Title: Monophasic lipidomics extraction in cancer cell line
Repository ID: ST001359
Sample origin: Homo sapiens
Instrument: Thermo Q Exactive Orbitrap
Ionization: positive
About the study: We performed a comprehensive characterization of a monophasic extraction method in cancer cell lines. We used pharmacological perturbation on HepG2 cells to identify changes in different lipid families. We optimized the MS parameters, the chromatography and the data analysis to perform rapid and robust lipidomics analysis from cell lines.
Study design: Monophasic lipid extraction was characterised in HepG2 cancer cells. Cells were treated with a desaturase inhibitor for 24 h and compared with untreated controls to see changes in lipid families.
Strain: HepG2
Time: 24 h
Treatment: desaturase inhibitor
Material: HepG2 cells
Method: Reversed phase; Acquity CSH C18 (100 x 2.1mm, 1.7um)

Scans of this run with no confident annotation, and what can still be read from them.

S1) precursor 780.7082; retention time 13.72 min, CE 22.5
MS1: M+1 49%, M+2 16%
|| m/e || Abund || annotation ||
|| 507.4382 || 999 || C32H59O4+ ||
|| 535.4697 || 697 || C34H63O4+ ||
|| 562.4194 || 225 ||  ||
|| 533.7263 || 209 ||  ||
|| 197.1903 || 203 || C13H25O+ ||
|| 103.9986 || 189 ||  ||
|| 179.8105 || 185 ||  ||
Identity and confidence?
Ion C48H94NO6+, likely [M+NH4]+ of C48H90O6; structure open. Class: Glycerolipids.

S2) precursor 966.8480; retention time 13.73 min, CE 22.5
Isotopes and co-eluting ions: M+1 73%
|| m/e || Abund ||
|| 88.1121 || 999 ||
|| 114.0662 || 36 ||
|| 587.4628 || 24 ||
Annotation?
Ion formula probably C62H112NO6+. A better scan would help confirm this.

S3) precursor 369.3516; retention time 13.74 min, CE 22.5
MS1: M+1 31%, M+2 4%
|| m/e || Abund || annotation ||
|| 369.3517 || 999 || C27H45+ precursor ||
|| 135.1170 || 119 || C10H15+ ||
|| 147.1165 || 102 || C11H15+ ||
|| 102.1276 || 91 ||  ||
|| 128.1433 || 91 ||  ||
|| 161.1323 || 86 || C12H17+ ||
|| 149.1322 || 66 || C11H17+ ||
|| 81.0700 || 64 || C6H9+ ||
|| 213.1960 || 62 ||  ||
|| 157.0790 || 54 ||  ||
|| 189.1639 || 52 || C14H21+ loss of C13H24 ||
|| 281.2885 || 47 ||  ||
|| 53.8945 || 39 ||  ||
What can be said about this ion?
Ion formula probably C27H45+.
Chance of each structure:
CC(C)=CCCC(C)C1CCC2C3CC=C4CCCCC4(C)C3CCC12C as [M+H]+: 0.08
C=CC(C(C)C)C(C)C1CCC2C3CC=C4CCCCC4(C)C3CCC12C as [M+H]+: 0.06
5-beta-cholestan-3-beta,6-beta-diol, CC(C)CCCC(C)C1CCC2C3CC(O)C4CC(O)CCC4(C)C3CCC12C as [M+H-2H2O]+: 0.04
none of these: 0.82

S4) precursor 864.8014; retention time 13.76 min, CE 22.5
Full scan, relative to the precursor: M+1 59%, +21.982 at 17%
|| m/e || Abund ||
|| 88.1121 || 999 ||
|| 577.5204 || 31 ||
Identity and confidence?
Ion formula probably C54H106NO6+.

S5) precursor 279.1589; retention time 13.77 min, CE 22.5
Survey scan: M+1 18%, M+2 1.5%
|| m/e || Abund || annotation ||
|| 149.0233 || 999 || C8H5O3+ loss of C8H18O ||
|| 205.0858 || 38 ||  ||
|| 57.0702 || 34 ||  ||
Which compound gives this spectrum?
Ion C16H23O4+, likely [M+H]+ of C16H22O4; structure open. Class: Benzene and substituted derivatives.
Chance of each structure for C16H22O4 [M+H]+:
Dibutyl phthalate, CCCCOC(=O)c1ccccc1C(=O)OCCCC: 0.44
Diisobutyl phthalate, CC(C)COC(=O)c1ccccc1C(=O)OCC(C)C: 0.09
Butyl isobutyl phthalate, CCCCOC(=O)c1ccccc1C(=O)OCC(C)C: 0.07
Octyl hydrogen phthalate, CCCCCCCCOC(=O)c1ccccc1C(=O)O: 0.06
none of these: 0.34

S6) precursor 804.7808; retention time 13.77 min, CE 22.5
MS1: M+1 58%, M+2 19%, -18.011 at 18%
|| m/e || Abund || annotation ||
|| 264.2684 || 999 || C18H34N+ ||
|| 502.4978 || 208 || C34H64NO+ ||
|| 236.2372 || 203 || C16H30N+ ||
|| 530.5267 || 130 || C36H68NO+ ||
|| 786.7612 || 93 ||  ||
|| 260.0476 || 22 ||  ||
|| 396.1891 || 20 ||  ||
Best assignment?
Tentatively CCCCCCCCCCCCCC=CC(O)C(COC(=O)CCCCCCCCCCCCCCCCC)NC(=O)CCCCCCCCCCCCCCC or a related isomer (C52H101NO4, [M+H]+).
Chance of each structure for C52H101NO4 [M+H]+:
CCCCCCCCCCCCCC=CC(O)C(COC(=O)CCCCCCCCCCCCCCC)NC(=O)CCCCCCCCCCCCCCCCC: 0.11
CCCCCCCCCCCCCC=CC(O)C(COC(=O)CCCCCCCCCCCCCCCCC)NC(=O)CCCCCCCCCCCCCCC: 0.09
none of these: 0.80

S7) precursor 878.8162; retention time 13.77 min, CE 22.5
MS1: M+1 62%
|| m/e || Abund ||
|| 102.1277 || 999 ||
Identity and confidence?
Ion formula probably C55H108NO6+. Class: Glycerolipids.

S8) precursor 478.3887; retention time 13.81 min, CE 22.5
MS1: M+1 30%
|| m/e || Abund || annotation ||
|| 88.1121 || 999 || C5H14N+ ||
Best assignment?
Ion formula probably C29H52NO4+. Class: Steroids and steroid derivatives.

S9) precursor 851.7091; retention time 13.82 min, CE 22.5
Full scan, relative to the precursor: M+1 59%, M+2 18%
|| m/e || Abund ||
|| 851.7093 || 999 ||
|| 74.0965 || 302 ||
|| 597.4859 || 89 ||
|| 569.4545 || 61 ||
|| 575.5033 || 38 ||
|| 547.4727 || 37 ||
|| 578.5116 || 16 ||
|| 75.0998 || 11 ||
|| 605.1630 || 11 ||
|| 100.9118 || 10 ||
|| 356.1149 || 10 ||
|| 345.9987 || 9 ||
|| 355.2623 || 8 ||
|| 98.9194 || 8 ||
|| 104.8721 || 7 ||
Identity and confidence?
Composition C53H96NaO6+; not identified further. Another ion of the same compound would help confirm this.

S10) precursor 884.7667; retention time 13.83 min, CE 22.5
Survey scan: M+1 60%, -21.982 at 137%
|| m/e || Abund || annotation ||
|| 587.4984 || 999 ||  ||
|| 599.5015 || 868 || C39H67O4+ ||
|| 585.4849 || 428 || C38H65O4+ ||
|| 613.5193 || 252 || C40H69O4+ ||
|| 644.8492 || 250 ||  ||
|| 647.1335 || 237 ||  ||
|| 121.1010 || 221 || C9H13+ ||
|| 575.4966 || 216 ||  ||
What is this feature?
Composition C56H102NO6+; not identified further. Class: Glycerolipids.

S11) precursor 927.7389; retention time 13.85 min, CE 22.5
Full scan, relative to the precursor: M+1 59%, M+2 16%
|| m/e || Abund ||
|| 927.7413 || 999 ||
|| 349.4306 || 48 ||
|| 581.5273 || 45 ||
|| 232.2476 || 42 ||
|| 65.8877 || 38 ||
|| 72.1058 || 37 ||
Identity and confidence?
Composition C59H100NaO6+; not identified further. A better scan would help confirm this.

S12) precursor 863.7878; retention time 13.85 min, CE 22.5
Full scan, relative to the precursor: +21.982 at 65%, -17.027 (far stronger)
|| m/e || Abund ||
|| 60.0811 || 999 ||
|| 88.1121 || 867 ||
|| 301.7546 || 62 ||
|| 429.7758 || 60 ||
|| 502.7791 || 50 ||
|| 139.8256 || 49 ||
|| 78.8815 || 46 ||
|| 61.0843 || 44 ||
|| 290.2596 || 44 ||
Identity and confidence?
Ion formula probably C54H104NO6+. The selected precursor is its M+1 isotope peak.

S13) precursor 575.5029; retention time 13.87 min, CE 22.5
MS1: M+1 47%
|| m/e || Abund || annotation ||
|| 575.5052 || 999 || C37H67O4+ precursor ||
|| 95.0853 || 96 || C7H11+ ||
|| 69.0701 || 80 || C5H9+ ||
|| 81.0697 || 79 || C6H9+ ||
|| 83.0852 || 77 || C6H11+ ||
|| 498.0844 || 71 ||  ||
|| 352.3862 || 68 ||  ||
|| 408.8474 || 66 ||  ||
|| 121.1014 || 65 || C9H13+ ||
|| 477.5120 || 61 ||  ||
|| 166.1091 || 55 ||  ||
Identity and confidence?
Ion C37H67O4+, likely [M+H-H2O]+ of C37H68O5; structure open. A better scan would help confirm this.

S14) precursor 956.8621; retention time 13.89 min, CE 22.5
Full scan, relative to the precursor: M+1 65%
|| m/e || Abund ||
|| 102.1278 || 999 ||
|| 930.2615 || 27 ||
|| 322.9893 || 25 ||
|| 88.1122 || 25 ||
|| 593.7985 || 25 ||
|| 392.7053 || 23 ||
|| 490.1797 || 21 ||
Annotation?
Ion formula probably C61H114NO6+.

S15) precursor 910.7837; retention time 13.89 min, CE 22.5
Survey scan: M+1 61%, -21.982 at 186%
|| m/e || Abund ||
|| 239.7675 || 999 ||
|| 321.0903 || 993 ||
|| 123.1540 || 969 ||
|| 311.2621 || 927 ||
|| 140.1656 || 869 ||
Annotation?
Ion formula probably C58H104NO6+. Some main peaks are unassigned, so the spectrum may be mixed.

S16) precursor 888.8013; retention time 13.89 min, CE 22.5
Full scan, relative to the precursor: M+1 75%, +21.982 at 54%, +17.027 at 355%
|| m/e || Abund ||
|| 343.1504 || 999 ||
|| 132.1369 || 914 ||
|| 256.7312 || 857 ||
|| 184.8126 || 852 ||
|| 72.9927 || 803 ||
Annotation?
Ion formula probably C56H106NO6+.

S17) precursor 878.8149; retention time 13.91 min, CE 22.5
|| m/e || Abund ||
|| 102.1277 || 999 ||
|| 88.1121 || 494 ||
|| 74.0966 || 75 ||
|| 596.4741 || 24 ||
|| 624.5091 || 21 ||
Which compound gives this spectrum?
Ion formula probably C55H108NO6+. The spectrum may be mixed.

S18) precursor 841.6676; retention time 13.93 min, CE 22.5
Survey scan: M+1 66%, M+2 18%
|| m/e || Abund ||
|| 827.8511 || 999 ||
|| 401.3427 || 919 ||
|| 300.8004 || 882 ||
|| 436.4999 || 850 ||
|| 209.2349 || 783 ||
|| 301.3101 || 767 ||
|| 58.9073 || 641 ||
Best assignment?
Composition C51H94KO6+; not identified further. Another ion of the same compound would help confirm this.

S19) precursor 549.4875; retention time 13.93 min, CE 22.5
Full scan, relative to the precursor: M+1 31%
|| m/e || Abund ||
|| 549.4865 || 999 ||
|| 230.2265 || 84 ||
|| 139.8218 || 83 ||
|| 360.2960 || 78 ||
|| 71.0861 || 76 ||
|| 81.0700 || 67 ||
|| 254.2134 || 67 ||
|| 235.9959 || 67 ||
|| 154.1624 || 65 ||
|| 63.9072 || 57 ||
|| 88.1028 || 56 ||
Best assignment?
Ion formula probably C35H65O4+. A better scan would help confirm this.

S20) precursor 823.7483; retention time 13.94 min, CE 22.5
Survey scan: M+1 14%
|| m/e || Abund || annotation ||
|| 551.4956 || 999 ||  ||
|| 550.4860 || 979 || C34H64NO4+ ||
|| 552.4985 || 758 || C34H66NO4+ ||
|| 549.4816 || 701 || C30H65N2O6+ ||
|| 523.4623 || 459 ||  ||
|| 524.4698 || 352 || C32H62NO4+ ||
|| 577.5065 || 344 || C36H67NO4+• ||
|| 548.4730 || 335 ||  ||
|| 525.4755 || 320 ||  ||
|| 578.5159 || 297 || C36H68NO4+ ||
|| 579.5233 || 249 ||  ||
|| 314.2778 || 132 ||  ||
|| 522.4584 || 106 ||  ||
|| 526.4811 || 103 ||  ||
|| 97.1014 || 81 || C7H13+ ||
|| 85.1008 || 70 || C6H13+ ||
|| 123.1168 || 68 || C9H15+ ||
|| 278.3056 || 68 ||  ||
|| 109.1012 || 65 || C8H13+ ||
|| 194.0680 || 65 ||  ||
|| 761.7086 || 65 || C48H93N2O4+ loss of C2H6O2 ||
|| 530.2657 || 65 ||  ||
What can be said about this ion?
Composition C50H99N2O6+; not identified further. Another ion of the same compound would help confirm this.

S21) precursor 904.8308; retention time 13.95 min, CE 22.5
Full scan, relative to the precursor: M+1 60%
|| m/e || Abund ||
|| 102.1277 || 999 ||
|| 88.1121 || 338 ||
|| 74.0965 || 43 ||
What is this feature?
Ion formula probably C57H110NO6+.

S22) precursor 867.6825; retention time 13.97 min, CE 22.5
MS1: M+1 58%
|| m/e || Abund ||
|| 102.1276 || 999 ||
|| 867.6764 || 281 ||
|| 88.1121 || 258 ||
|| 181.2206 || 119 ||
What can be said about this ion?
Composition C53H96KO6+; not identified further. Another ion of the same compound would help confirm this. Some main peaks are unassigned, so the spectrum may be mixed.
